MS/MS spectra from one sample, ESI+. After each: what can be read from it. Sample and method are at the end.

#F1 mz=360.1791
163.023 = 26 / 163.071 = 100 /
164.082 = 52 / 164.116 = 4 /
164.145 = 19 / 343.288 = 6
Ion formula C20H26NO5+; adduct and structure open. A better scan would help confirm this. Some main peaks are unassigned, so the spectrum may be mixed. It comes off at 518 s.

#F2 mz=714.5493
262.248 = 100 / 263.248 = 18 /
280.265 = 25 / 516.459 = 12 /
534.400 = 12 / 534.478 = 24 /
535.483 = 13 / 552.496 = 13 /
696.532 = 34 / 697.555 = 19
Mass differences fit C6H10O5 to 552.496. Ion formula probably C40H76NO9+. It comes off at 514 s.

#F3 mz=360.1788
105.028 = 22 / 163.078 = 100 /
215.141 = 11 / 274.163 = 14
Ion formula C20H26NO5+; adduct and structure open. A better scan would help confirm this. Some main peaks are unassigned, so the spectrum may be mixed. It comes off at 517 s.

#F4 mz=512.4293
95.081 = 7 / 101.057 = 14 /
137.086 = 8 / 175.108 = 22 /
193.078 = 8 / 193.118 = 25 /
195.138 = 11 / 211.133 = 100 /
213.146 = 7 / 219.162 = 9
Ion C30H58NO5+, likely [M+NH4]+ of C30H54O5; structure open. Another ion of the same compound would help confirm this. Estimated probability 0.70. It comes off at 531 s.

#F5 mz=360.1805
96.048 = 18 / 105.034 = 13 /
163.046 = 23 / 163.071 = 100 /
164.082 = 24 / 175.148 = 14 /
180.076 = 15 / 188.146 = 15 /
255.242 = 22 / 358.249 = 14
Ion formula C20H26NO5+; adduct and structure open. A better scan would help confirm this. Some main peaks are unassigned, so the spectrum may be mixed. It comes off at 512 s.

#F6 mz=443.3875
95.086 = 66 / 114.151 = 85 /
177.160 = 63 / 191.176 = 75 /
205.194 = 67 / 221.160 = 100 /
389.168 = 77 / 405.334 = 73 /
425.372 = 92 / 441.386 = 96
Fragments: 205.194 C15H25+, 95.086 C7H11+. Ion formula probably C30H51O2+. Some main peaks are unassigned, so the spectrum may be mixed. It comes off at 515 s.

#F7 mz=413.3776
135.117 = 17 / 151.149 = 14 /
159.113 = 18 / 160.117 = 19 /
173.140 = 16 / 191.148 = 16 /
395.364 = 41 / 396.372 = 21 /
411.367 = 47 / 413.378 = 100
Ion formula probably C29H49O+. It comes off at 508 s.

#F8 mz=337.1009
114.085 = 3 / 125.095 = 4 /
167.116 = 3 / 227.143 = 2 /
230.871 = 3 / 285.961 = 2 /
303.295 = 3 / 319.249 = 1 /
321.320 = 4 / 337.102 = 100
Ion formula C18H18NaO5+; adduct and structure open. Another ion of the same compound would help confirm this. It comes off at 515 s.

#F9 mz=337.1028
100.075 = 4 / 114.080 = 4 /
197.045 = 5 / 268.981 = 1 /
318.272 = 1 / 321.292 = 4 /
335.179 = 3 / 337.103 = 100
Ranked ion formulas (unconfirmed): C15H17N2O7+ (score 0.15, explains 51%). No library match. It comes off at 516 s.

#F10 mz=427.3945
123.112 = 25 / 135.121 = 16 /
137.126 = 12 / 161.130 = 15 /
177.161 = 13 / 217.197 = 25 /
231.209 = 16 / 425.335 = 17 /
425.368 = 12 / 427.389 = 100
Fragments: 231.209 C17H27+, 217.197 C16H25+. Ion formula probably C30H51O+. It comes off at 523 s.

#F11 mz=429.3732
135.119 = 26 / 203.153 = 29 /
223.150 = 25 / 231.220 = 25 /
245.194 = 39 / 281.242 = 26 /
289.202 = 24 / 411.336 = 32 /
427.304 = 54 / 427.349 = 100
No confident formula. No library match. It comes off at 509 s.

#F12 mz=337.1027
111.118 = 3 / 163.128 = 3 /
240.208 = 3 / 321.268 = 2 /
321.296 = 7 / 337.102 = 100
Ion formula probably C18H18NaO5+. Another ion of the same compound would help confirm this. It comes off at 528 s.

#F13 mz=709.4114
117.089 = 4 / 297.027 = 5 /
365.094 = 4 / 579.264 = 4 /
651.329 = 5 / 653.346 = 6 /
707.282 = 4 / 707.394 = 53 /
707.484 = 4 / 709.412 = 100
Mass differences fit C4H8 to 653.346. No confident formula. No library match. It comes off at 507 s.

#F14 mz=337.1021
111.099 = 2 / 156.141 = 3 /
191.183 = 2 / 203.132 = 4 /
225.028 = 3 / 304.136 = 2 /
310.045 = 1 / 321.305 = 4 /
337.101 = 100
Ion formula probably C18H18NaO5+. Another ion of the same compound would help confirm this. It comes off at 522 s.

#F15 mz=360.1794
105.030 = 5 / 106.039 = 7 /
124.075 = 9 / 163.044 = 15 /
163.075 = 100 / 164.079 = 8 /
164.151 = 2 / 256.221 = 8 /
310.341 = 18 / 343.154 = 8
Tentatively Di(propylene glycol) dibenzoate, CC(COCC(C)OC(=O)c1ccccc1)OC(=O)c1ccccc1 (C20H22O5, [M+NH4]+). A better scan would help confirm this. Estimated probability 0.56. It comes off at 513 s.
Chance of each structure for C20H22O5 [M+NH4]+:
- Di(propylene glycol) dibenzoate, CC(COCC(C)OC(=O)c1ccccc1)OC(=O)c1ccccc1, p=0.56
- 2-(2-benzoyloxypropoxy)propyl benzoate, CC(COC(=O)c1ccccc1)OCC(C)OC(=O)c1ccccc1, p=0.10
- 2-(1-benzoyloxypropan-2-yloxy)propyl benzoate, CC(COC(=O)c1ccccc1)OC(C)COC(=O)c1ccccc1, p=0.05
- 3-(3-benzoyloxypropoxy)propyl benzoate, O=C(OCCCOCCCOC(=O)c1ccccc1)c1ccccc1, p=0.04
- not listed, p=0.25

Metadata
Organism: Homo sapiens
Mass spectrometer: maXis
Run details: clinical group: deceased; material: skin swab; method: reverse phase C18, positive ESI, maXis II; treatment: decomposition of donor body outdoors; extract: 80% methanol
Study: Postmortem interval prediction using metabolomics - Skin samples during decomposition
